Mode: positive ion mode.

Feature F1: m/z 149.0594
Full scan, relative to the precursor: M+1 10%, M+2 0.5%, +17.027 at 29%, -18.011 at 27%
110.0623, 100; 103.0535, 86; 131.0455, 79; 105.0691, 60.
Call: Ion C9H9O2+, likely [M+H]+ of C9H8O2; structure open. Elutes at 20 s. Collision energy 20.

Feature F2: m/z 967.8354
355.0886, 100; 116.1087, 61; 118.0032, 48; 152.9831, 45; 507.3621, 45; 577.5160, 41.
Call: Best ion formula, uncertain: C61H111N2O6+. This ion alone may not settle the call. Elutes at 528 s. Collision energy 20.
Annotated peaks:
116.1087 C6H14NO+

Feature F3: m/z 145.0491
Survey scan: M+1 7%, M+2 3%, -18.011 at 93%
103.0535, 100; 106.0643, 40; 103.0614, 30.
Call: Best ion formula, uncertain: C6H9O4+. Much of the strong signal is not assigned to this ion. Elutes at 16 s. Collision energy 20.

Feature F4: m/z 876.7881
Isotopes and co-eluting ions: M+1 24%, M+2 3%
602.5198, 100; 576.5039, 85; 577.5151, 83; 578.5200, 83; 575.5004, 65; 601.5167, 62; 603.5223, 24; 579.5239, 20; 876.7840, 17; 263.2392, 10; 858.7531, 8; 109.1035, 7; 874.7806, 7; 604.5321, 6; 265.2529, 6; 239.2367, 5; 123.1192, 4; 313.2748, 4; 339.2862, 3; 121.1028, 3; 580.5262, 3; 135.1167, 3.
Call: The ion is C55H104NO6+. What was isolated is the M+2 isotope of that ion. Elutes at 512 s. Collision energy 20.

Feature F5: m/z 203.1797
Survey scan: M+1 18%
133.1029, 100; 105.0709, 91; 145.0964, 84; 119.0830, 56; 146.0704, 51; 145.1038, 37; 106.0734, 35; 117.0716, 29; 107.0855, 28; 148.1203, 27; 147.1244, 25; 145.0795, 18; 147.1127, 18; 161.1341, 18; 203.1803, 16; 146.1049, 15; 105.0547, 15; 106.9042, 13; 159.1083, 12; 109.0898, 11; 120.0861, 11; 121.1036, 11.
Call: The ion is C15H23+. This ion alone may not settle the call. Much of the strong signal is not assigned to this ion. Elutes at 23 s. Collision energy 20.

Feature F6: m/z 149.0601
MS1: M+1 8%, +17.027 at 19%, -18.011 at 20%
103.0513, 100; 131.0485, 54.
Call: The ion is C9H9O2+. This scan alone may not settle the call. Elutes at 18 s. Collision energy 20.

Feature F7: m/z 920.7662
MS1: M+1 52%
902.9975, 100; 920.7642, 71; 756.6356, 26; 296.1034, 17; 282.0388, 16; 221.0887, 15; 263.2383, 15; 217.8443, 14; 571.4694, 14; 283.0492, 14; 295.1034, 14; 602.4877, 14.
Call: Best ion formula, uncertain: C59H102NO6+. Elutes at 448 s. Collision energy 20.

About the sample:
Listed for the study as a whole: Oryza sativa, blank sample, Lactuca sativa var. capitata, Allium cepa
MS platform: Waters Xevo G2 Q-Tof
Sample metadata: tissue: fruit; organism: Fragaria x ananassa
Title: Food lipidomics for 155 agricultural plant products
